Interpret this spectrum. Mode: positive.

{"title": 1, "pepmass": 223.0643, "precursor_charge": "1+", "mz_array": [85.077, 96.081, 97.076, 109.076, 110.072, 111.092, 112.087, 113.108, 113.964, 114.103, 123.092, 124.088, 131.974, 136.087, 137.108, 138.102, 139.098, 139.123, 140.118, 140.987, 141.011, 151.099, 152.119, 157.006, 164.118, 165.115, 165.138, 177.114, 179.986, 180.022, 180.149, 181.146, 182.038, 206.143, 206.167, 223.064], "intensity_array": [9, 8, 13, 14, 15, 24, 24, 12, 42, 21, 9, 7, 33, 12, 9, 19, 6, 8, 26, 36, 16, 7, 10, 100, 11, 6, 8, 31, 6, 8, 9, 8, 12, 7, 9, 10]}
Probably not a sample metabolite as such: iron adduct ion, FeC8H18NONa+. This scan alone may not settle the call. RT 9.9 min.

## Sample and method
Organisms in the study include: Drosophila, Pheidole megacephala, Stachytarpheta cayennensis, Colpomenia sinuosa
Acquired on: Q Exactive
Preparation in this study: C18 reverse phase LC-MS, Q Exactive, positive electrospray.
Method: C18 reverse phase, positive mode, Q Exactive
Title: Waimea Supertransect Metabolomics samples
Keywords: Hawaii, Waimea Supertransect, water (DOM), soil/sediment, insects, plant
